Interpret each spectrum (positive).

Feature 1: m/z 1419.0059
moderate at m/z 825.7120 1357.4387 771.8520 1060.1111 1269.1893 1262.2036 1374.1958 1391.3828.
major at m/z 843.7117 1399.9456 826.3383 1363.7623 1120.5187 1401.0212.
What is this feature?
Best ion formula, uncertain: C77H146NO17P2+. This scan alone may not settle the call. Some main peaks are unassigned, so the spectrum may be mixed. Eluted at 65.6 min.

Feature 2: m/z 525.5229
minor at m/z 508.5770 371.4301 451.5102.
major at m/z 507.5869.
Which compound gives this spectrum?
Best ion formula, uncertain: C34H69O3+. Another ion of the same compound would help confirm this. Some main peaks are unassigned, so the spectrum may be mixed. Eluted at 65.9 min.

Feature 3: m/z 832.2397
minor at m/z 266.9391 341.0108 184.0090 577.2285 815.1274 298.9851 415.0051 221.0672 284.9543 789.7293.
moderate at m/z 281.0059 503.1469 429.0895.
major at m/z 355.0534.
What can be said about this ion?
Reads as siloxane background ion. This scan alone may not settle the call. Confidence 0.93. Eluted at 65.2 min.

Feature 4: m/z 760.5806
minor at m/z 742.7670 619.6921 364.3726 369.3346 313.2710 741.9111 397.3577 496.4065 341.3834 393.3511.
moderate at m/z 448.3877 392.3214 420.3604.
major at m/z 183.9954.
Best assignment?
A weak lead: PC 34:1, C42H82NO8P, [M+H]+. This scan alone may not settle the call. Confidence 0.52. Eluted at 65.7 min.

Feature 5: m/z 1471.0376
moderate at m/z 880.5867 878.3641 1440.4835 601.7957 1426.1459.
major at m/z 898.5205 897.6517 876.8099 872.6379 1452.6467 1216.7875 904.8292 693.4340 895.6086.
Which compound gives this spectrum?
Best ion formula, uncertain: C81H150NO17P2+. This scan alone may not settle the call. Some main peaks are unassigned, so the spectrum may be mixed. Eluted at 66.0 min.

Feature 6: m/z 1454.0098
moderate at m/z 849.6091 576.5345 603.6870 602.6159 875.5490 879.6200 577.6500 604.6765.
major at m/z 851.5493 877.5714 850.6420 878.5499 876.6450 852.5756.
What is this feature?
Best ion formula, uncertain: C81H147O17P2+. Another ion of the same compound would help confirm this. Some main peaks are unassigned, so the spectrum may be mixed. Eluted at 66.0 min.

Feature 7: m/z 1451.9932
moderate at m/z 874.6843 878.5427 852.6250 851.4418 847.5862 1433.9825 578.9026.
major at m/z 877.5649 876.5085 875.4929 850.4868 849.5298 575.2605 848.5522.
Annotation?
Best ion formula, uncertain: C81H145O17P2+. Some main peaks are unassigned, so the spectrum may be mixed. Eluted at 65.5 min.

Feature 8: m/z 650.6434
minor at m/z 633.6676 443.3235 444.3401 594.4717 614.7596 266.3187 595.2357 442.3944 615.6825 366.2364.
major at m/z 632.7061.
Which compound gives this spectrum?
Composition C42H84NO3+; not identified further. This scan alone may not settle the call. Eluted at 65.7 min.

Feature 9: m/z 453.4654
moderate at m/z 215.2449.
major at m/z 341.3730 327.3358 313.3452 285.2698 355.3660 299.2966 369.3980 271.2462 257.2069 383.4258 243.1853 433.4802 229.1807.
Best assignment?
Assigned ions: 383.4258 C26H55O+, 313.3452 C21H45O+. Best ion formula, uncertain: C30H61O2+. Some main peaks are unassigned, so the spectrum may be mixed. Eluted at 65.9 min.

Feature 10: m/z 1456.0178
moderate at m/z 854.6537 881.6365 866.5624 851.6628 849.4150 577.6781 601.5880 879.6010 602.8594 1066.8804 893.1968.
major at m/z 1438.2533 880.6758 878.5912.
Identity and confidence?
Best ion formula, uncertain: C81H149O17P2+. Another ion of the same compound would help confirm this. Some main peaks are unassigned, so the spectrum may be mixed. Eluted at 66.2 min.

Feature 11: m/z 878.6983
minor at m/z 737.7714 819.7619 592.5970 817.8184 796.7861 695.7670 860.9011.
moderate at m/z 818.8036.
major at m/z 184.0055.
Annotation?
Best ion formula, uncertain: C52H97NO7P+. This scan alone may not settle the call. Eluted at 65.6 min.

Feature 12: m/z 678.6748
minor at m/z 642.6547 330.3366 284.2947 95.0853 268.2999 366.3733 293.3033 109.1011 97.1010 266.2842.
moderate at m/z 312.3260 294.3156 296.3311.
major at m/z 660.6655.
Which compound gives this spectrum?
Fragments: 660.6655 C44H86NO2+, 312.3260 C20H42NO+. A weak lead: Cer 44:1;O2, C44H87NO3, [M+H]+. Confidence 0.65. Eluted at 66.1 min.

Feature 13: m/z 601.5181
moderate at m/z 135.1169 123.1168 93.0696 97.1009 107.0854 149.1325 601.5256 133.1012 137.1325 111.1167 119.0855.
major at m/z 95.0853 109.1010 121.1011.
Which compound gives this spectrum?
Peaks explained: 135.1169 C10H15+, 121.1011 C9H13+, 109.1010 C8H13+, 95.0853 C7H11+. Likely formula C39H70O5 ([M+H-H2O]+, ion C39H69O4+). Confidence 0.83. Eluted at 66.1 min.

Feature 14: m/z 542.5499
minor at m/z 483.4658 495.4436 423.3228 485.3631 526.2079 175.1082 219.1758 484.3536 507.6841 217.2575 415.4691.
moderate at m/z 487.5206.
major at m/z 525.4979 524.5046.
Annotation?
Best ion formula, uncertain: C34H72NO3+. This scan alone may not settle the call. Some main peaks are unassigned, so the spectrum may be mixed. Eluted at 66.0 min.

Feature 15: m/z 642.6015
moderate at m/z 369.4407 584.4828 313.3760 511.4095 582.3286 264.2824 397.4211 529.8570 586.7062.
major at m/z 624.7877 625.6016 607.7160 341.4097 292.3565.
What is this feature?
Best ion formula, uncertain: C39H80NO5+. Eluted at 65.3 min.

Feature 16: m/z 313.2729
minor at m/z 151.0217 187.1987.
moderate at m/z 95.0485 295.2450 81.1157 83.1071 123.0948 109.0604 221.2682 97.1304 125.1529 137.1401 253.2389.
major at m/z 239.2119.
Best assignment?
Composition C19H37O3+; not identified further. This scan alone may not settle the call. Eluted at 65.4 min.

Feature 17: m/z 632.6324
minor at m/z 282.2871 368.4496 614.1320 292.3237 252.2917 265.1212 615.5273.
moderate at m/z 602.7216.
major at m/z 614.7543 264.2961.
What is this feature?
Composition C42H82NO2+; not identified further. This scan alone may not settle the call. Some main peaks are unassigned, so the spectrum may be mixed. Eluted at 65.6 min.

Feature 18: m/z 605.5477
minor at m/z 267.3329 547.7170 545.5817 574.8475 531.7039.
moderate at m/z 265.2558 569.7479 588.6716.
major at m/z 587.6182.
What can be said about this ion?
Reads as inorganic or metal-containing ion. Confidence 0.65. Eluted at 65.4 min.

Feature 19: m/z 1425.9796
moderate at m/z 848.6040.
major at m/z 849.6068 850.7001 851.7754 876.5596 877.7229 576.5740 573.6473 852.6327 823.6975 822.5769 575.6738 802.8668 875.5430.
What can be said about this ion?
Best ion formula, uncertain: C79H143O17P2+. Another ion of the same compound would help confirm this. Some main peaks are unassigned, so the spectrum may be mixed. Eluted at 65.2 min.

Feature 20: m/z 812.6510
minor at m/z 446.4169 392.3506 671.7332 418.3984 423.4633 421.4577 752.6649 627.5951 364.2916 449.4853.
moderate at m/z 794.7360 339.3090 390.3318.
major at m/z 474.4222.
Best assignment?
Likely formula C47H90NO7P ([M+H]+, ion C47H91NO7P+). Likely class: Glycerophospholipids. This scan alone may not settle the call. Confidence 0.92. Eluted at 65.3 min.

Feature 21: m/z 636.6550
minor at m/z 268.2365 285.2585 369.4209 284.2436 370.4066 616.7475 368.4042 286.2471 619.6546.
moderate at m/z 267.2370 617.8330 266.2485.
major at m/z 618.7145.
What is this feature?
Reads as inorganic or metal-containing ion. This scan alone may not settle the call. Confidence 0.78. Eluted at 65.9 min.

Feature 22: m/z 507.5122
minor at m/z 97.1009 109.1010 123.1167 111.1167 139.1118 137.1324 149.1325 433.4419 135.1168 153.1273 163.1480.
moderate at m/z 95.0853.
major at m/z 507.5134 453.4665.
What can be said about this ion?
Main product ions: 453.4665 C30H61O2+, 109.1010 C8H13+, 97.1009 C7H13+, 95.0853 C7H11+. Best ion formula, uncertain: C34H67O2+. Confidence 0.52. Eluted at 65.9 min.

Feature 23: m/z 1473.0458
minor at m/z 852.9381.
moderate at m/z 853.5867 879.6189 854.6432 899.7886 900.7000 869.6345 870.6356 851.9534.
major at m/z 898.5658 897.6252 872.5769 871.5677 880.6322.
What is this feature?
Best ion formula, uncertain: C81H152NO17P2+. This scan alone may not settle the call. Some main peaks are unassigned, so the spectrum may be mixed. Eluted at 66.1 min.

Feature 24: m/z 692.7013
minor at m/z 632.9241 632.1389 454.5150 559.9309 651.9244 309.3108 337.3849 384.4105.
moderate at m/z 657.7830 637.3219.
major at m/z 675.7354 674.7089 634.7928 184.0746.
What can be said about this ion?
Reads as inorganic or metal-containing ion. Confidence 0.65. Eluted at 65.8 min.

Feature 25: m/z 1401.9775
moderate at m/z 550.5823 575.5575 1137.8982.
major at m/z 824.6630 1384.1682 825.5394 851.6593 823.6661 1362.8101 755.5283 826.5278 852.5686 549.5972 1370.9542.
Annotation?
Best ion formula, uncertain: C77H143O17P2+. Another ion of the same compound would help confirm this. Some main peaks are unassigned, so the spectrum may be mixed. Eluted at 65.7 min.

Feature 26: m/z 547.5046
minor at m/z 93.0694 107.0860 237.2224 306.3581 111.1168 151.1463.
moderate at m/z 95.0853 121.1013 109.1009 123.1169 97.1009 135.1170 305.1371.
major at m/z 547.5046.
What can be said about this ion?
Small ions: 123.1169 C9H15+, 121.1013 C9H13+, 109.1009 C8H13+, 97.1009 C7H13+, 95.0853 C7H11+. Eluted at 65.9 min.

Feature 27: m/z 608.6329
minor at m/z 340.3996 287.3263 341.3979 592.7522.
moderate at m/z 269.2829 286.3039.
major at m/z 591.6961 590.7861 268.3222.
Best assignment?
Best ion formula, uncertain: C40H82NO2+. Some main peaks are unassigned, so the spectrum may be mixed. Eluted at 65.6 min.

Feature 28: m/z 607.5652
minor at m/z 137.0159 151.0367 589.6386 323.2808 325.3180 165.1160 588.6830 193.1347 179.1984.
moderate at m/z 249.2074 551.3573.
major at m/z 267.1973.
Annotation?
Composition C39H75O4+; not identified further. This scan alone may not settle the call. Eluted at 65.3 min.

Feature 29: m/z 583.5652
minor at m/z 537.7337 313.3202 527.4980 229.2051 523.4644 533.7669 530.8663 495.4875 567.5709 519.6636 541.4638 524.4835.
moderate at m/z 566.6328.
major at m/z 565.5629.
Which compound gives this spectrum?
Best ion formula, uncertain: C37H75O4+. This scan alone may not settle the call. Eluted at 65.4 min.

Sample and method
Organism: Homo sapiens
Mass spectrometer: LTQ Orbitrap Velos
Study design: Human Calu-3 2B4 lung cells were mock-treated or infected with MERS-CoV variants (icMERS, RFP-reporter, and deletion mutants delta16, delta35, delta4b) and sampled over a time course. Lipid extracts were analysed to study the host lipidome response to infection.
Time: 12 hours
Material: Calu-3 2B4 cells
Treatment: MERS-CoV delta4b mutant infection
Method: lipidomics, positive mode
Dataset: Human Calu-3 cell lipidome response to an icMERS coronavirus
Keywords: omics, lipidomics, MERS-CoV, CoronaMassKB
